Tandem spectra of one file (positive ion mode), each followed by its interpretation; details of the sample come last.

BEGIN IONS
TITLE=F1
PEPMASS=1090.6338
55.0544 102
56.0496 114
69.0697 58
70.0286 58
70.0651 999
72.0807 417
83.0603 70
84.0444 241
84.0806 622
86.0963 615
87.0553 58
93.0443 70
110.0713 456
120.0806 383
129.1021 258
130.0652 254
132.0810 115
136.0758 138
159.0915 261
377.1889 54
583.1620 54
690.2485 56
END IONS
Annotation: By mass alone: 159.0915 C10H11N2+, 129.1021 C6H13N2O+, 120.0806 C8H10N+, 110.0713 C5H8N3+, 86.0963 C5H12N+, 84.0806 C5H10N+, 72.0807 C4H10N+, 70.0651 C4H8N+. Often a marker: 159.0915 (tryptophan immonium), 120.0806 (phenylalanine immonium), 110.0713 (histidine immonium); isomers are possible. No formula scored well. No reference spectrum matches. tR 291 s.

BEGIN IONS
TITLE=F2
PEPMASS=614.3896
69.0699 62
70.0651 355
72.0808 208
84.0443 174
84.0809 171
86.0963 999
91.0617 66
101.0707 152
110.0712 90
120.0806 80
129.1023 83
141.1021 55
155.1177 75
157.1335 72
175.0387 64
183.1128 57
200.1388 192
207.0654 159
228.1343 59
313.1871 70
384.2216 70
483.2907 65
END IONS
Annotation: By mass alone: 129.1023 C6H13N2O+, 110.0712 C5H8N3+, 101.0707 C4H9N2O+, 86.0963 C5H12N+, 84.0809 C5H10N+, 84.0443 C4H6NO+, 72.0808 C4H10N+, 70.0651 C4H8N+. Often a marker: 86.0963 (leucine or isoleucine immonium), 84.0809 (lysine or pipecolate immonium), 84.0443 (glutamate or glutamine fragment); isomers are possible. Tentative formulas, best first: C33H52N5O6+ 0.09. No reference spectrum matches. tR 258 s.

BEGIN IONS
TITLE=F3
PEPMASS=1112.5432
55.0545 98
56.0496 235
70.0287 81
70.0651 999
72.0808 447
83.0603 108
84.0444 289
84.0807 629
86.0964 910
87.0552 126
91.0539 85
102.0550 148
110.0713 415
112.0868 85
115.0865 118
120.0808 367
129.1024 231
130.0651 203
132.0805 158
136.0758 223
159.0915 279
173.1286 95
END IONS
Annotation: By mass alone: 159.0915 C10H11N2+, 120.0808 C8H10N+, 110.0713 C5H8N3+, 86.0964 C5H12N+, 84.0807 C5H10N+, 84.0444 C4H6NO+, 72.0808 C4H10N+, 70.0651 C4H8N+. Often a marker: 159.0915 (tryptophan immonium), 120.0808 (phenylalanine immonium), 110.0713 (histidine immonium); isomers are possible. No formula scored well. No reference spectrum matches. tR 289 s.

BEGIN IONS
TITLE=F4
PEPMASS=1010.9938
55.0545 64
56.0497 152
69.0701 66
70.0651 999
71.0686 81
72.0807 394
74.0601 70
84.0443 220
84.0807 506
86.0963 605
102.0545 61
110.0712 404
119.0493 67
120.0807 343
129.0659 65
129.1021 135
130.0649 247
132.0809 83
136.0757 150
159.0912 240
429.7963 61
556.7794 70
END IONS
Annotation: By mass alone: 159.0912 C10H11N2+, 130.0649 C9H8N+, 120.0807 C8H10N+, 110.0712 C5H8N3+, 86.0963 C5H12N+, 84.0807 C5H10N+, 72.0807 C4H10N+, 70.0651 C4H8N+. Often a marker: 159.0912 (tryptophan immonium), 130.0649 (indole methylene), 120.0807 (phenylalanine immonium); isomers are possible. No formula scored well. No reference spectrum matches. tR 290 s.

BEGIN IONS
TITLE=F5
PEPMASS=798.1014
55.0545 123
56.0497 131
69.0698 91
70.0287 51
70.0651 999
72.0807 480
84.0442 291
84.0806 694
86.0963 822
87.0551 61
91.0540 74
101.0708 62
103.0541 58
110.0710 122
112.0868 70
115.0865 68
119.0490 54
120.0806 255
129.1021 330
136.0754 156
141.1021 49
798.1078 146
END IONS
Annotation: By mass alone: 136.0754 C8H10NO+, 129.1021 C6H13N2O+, 120.0806 C8H10N+, 86.0963 C5H12N+, 84.0806 C5H10N+, 84.0442 C4H6NO+, 72.0807 C4H10N+, 70.0651 C4H8N+. Often a marker: 136.0754 (tyrosine immonium), 120.0806 (phenylalanine immonium), 86.0963 (leucine or isoleucine immonium); isomers are possible. No formula scored well. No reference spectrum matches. tR 296 s.

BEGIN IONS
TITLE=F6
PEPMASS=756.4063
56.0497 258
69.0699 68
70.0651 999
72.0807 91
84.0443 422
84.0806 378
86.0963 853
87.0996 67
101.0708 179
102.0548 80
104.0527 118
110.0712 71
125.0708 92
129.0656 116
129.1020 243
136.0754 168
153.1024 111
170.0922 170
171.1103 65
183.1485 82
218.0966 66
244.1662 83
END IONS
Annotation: By mass alone: 170.0922 C7H12N3O2+, 129.1020 C6H13N2O+, 101.0708 C4H9N2O+, 86.0963 C5H12N+, 84.0806 C5H10N+, 84.0443 C4H6NO+, 70.0651 C4H8N+, 56.0497 C3H6N+. Often a marker: 86.0963 (leucine or isoleucine immonium), 84.0806 (lysine or pipecolate immonium), 84.0443 (glutamate or glutamine fragment); isomers are possible. Tentative formulas, best first: C40H58N3O11+ 0.14. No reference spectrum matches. tR 279 s.

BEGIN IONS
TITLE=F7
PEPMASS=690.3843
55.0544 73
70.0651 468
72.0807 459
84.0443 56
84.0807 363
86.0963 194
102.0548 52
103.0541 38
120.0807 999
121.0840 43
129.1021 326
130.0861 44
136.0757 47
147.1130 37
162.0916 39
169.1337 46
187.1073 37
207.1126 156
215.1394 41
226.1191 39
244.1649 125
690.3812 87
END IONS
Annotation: By mass alone: 129.1021 C6H13N2O+, 120.0807 C8H10N+, 86.0963 C5H12N+, 84.0807 C5H10N+, 84.0443 C4H6NO+, 72.0807 C4H10N+, 70.0651 C4H8N+, 55.0544 C4H7+. Often a marker: 120.0807 (phenylalanine immonium), 86.0963 (leucine or isoleucine immonium), 84.0807 (lysine or pipecolate immonium); isomers are possible. No formula scored well. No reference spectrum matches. tR 257 s.

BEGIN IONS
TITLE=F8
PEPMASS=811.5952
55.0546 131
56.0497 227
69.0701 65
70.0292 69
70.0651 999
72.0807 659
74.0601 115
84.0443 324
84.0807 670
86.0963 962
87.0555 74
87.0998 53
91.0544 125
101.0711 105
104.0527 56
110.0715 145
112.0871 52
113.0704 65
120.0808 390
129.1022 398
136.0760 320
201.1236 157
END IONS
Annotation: By mass alone: 136.0760 C8H10NO+, 129.1022 C6H13N2O+, 120.0808 C8H10N+, 86.0963 C5H12N+, 84.0807 C5H10N+, 84.0443 C4H6NO+, 72.0807 C4H10N+, 70.0651 C4H8N+. Often a marker: 136.0760 (tyrosine immonium), 120.0808 (phenylalanine immonium), 86.0963 (leucine or isoleucine immonium); isomers are possible. No formula scored well. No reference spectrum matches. tR 297 s.

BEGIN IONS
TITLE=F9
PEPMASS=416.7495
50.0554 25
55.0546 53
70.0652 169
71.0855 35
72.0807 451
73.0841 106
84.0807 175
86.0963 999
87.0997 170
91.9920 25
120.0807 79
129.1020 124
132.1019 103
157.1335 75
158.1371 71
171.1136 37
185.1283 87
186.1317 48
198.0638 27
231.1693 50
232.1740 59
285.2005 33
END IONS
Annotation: By mass alone: 157.1335 C8H17N2O+, 132.1019 C6H14NO2+, 129.1020 C6H13N2O+, 120.0807 C8H10N+, 86.0963 C5H12N+, 84.0807 C5H10N+, 72.0807 C4H10N+, 70.0652 C4H8N+. Often a marker: 86.0963 (leucine or isoleucine immonium), 84.0807 (lysine or pipecolate immonium), 70.0652 (proline immonium); isomers are possible. No formula scored well. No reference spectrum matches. tR 264 s.

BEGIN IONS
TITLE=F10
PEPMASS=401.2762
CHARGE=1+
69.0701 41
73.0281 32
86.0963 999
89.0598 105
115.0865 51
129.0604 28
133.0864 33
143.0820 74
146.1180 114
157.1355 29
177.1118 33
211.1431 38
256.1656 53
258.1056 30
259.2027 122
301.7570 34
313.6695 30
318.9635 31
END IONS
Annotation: By mass alone: 146.1180 C7H16NO2+, 115.0865 C5H11N2O+, 89.0598 C4H9O2+, 86.0963 C5H12N+. Often a marker: 86.0963 (leucine or isoleucine immonium); isomers are possible. No formula scored well. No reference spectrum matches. tR 278 s.

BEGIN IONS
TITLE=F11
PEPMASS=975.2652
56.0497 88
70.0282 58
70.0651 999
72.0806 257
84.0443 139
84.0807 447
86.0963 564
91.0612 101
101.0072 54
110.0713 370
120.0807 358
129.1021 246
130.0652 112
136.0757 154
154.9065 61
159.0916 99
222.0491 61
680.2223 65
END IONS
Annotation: C38H58N4NaO16P2S2+; most likely C19H29N2O8PS as [2M+Na]+. No structure assigned. Another ion of the same compound would help confirm this. tR 290 s.

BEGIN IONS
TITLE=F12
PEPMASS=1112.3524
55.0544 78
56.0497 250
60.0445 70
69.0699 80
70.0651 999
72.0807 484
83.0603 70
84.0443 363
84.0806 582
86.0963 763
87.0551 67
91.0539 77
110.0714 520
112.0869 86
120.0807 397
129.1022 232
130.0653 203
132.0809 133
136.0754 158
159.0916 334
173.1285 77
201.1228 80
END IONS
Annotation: By mass alone: 159.0916 C10H11N2+, 120.0807 C8H10N+, 110.0714 C5H8N3+, 86.0963 C5H12N+, 84.0806 C5H10N+, 84.0443 C4H6NO+, 72.0807 C4H10N+, 70.0651 C4H8N+. Often a marker: 159.0916 (tryptophan immonium), 120.0807 (phenylalanine immonium), 110.0714 (histidine immonium); isomers are possible. No formula scored well. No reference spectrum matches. tR 290 s.

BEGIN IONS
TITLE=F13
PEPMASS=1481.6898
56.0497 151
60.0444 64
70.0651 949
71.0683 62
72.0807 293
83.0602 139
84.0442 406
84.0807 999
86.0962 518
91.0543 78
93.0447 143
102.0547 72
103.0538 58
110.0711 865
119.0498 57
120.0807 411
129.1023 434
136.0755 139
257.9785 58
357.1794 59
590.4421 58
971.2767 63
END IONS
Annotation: By mass alone: 129.1023 C6H13N2O+, 120.0807 C8H10N+, 110.0711 C5H8N3+, 86.0962 C5H12N+, 84.0807 C5H10N+, 84.0442 C4H6NO+, 72.0807 C4H10N+, 70.0651 C4H8N+. Often a marker: 120.0807 (phenylalanine immonium), 110.0711 (histidine immonium), 86.0962 (leucine or isoleucine immonium); isomers are possible. No formula scored well. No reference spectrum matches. tR 283 s.

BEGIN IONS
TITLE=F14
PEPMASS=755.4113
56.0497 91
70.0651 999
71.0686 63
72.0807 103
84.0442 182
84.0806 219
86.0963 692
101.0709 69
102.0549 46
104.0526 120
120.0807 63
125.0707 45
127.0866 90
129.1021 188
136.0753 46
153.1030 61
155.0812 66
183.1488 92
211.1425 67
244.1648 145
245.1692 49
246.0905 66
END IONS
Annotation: By mass alone: 129.1021 C6H13N2O+, 127.0866 C6H11N2O+, 86.0963 C5H12N+, 84.0806 C5H10N+, 84.0442 C4H6NO+, 72.0807 C4H10N+, 70.0651 C4H8N+, 56.0497 C3H6N+. Often a marker: 86.0963 (leucine or isoleucine immonium), 84.0806 (lysine or pipecolate immonium), 84.0442 (glutamate or glutamine fragment); isomers are possible. No formula scored well. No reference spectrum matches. tR 278 s.

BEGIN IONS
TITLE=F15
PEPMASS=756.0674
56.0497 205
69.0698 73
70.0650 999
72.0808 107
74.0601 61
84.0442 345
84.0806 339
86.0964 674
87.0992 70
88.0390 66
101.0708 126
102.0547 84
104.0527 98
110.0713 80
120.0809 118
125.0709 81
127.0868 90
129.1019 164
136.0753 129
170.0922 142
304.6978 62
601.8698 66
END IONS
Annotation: By mass alone: 170.0922 C7H12N3O2+, 136.0753 C8H10NO+, 129.1019 C6H13N2O+, 86.0964 C5H12N+, 84.0806 C5H10N+, 84.0442 C4H6NO+, 70.0650 C4H8N+, 56.0497 C3H6N+. Often a marker: 86.0964 (leucine or isoleucine immonium), 84.0806 (lysine or pipecolate immonium), 84.0442 (glutamate or glutamine fragment); isomers are possible. No formula scored well. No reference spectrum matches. tR 280 s.

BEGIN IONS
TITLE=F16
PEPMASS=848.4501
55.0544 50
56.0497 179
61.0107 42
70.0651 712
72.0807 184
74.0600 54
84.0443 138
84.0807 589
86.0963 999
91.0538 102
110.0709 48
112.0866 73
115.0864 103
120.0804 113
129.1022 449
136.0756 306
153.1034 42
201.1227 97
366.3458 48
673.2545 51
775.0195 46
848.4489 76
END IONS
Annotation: By mass alone: 136.0756 C8H10NO+, 129.1022 C6H13N2O+, 86.0963 C5H12N+, 84.0807 C5H10N+, 84.0443 C4H6NO+, 72.0807 C4H10N+, 70.0651 C4H8N+, 56.0497 C3H6N+. Often a marker: 136.0756 (tyrosine immonium), 86.0963 (leucine or isoleucine immonium), 84.0807 (lysine or pipecolate immonium); isomers are possible. No formula scored well. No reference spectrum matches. tR 298 s.

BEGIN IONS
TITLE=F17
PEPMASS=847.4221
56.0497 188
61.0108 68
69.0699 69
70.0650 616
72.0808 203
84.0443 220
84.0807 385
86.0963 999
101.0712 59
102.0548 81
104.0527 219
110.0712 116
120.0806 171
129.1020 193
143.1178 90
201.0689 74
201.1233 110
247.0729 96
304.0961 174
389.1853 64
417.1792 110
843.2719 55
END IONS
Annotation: By mass alone: 129.1020 C6H13N2O+, 120.0806 C8H10N+, 86.0963 C5H12N+, 84.0807 C5H10N+, 84.0443 C4H6NO+, 72.0808 C4H10N+, 70.0650 C4H8N+, 56.0497 C3H6N+. Often a marker: 120.0806 (phenylalanine immonium), 86.0963 (leucine or isoleucine immonium), 84.0807 (lysine or pipecolate immonium); isomers are possible. No formula scored well. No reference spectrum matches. tR 268 s.

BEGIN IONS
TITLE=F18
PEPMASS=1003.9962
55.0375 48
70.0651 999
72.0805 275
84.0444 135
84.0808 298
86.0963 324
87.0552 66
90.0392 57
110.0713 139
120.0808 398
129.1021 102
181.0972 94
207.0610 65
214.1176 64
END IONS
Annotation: By mass alone: 129.1021 C6H13N2O+, 120.0808 C8H10N+, 110.0713 C5H8N3+, 86.0963 C5H12N+, 84.0808 C5H10N+, 84.0444 C4H6NO+, 72.0805 C4H10N+, 70.0651 C4H8N+. Often a marker: 120.0808 (phenylalanine immonium), 86.0963 (leucine or isoleucine immonium), 84.0808 (lysine or pipecolate immonium); isomers are possible. No formula scored well. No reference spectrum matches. tR 287 s.

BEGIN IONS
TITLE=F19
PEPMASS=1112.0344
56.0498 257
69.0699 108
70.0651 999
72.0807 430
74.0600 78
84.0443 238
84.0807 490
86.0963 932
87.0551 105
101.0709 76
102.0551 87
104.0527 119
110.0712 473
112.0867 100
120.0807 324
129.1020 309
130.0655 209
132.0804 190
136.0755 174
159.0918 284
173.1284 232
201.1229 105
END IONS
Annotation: By mass alone: 159.0918 C10H11N2+, 129.1020 C6H13N2O+, 120.0807 C8H10N+, 110.0712 C5H8N3+, 86.0963 C5H12N+, 84.0807 C5H10N+, 72.0807 C4H10N+, 70.0651 C4H8N+. Often a marker: 159.0918 (tryptophan immonium), 120.0807 (phenylalanine immonium), 110.0712 (histidine immonium); isomers are possible. No formula scored well. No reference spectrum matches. tR 289 s.

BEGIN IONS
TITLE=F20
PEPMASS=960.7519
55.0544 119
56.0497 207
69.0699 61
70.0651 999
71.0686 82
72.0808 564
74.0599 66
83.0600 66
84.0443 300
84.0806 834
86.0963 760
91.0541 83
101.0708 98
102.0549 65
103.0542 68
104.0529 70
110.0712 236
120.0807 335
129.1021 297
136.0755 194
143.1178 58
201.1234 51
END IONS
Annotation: By mass alone: 129.1021 C6H13N2O+, 120.0807 C8H10N+, 110.0712 C5H8N3+, 86.0963 C5H12N+, 84.0806 C5H10N+, 84.0443 C4H6NO+, 72.0808 C4H10N+, 70.0651 C4H8N+. Often a marker: 120.0807 (phenylalanine immonium), 110.0712 (histidine immonium), 86.0963 (leucine or isoleucine immonium); isomers are possible. No formula scored well. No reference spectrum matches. tR 296 s.

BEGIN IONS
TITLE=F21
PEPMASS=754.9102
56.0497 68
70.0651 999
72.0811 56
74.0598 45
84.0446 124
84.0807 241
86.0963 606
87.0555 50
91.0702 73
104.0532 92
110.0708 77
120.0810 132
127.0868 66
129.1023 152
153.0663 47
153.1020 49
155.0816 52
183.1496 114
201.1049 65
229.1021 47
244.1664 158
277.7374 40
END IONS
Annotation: By mass alone: 129.1023 C6H13N2O+, 120.0810 C8H10N+, 110.0708 C5H8N3+, 86.0963 C5H12N+, 84.0807 C5H10N+, 84.0446 C4H6NO+, 70.0651 C4H8N+, 56.0497 C3H6N+. Often a marker: 86.0963 (leucine or isoleucine immonium), 84.0807 (lysine or pipecolate immonium), 70.0651 (proline immonium); isomers are possible. No formula scored well. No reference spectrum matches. tR 279 s.

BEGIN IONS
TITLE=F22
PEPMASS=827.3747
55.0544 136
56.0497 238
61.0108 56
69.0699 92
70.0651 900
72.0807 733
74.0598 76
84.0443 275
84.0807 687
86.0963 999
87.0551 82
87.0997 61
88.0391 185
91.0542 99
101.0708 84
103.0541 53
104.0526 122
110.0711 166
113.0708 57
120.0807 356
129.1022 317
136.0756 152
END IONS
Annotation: By mass alone: 129.1022 C6H13N2O+, 120.0807 C8H10N+, 86.0963 C5H12N+, 84.0807 C5H10N+, 84.0443 C4H6NO+, 72.0807 C4H10N+, 70.0651 C4H8N+, 56.0497 C3H6N+. Often a marker: 120.0807 (phenylalanine immonium), 86.0963 (leucine or isoleucine immonium), 84.0807 (lysine or pipecolate immonium); isomers are possible. No formula scored well. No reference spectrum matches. tR 296 s.

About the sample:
Organism or sample type: Mus musculus
Acquired on: Q Exactive
Preparation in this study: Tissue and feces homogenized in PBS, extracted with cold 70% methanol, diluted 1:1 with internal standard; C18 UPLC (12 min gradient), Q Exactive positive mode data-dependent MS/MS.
Run details: material: jejunum; extract: 70% methanol; genotype: Baat knockout
Project: BAAT knockout mouse metabolome
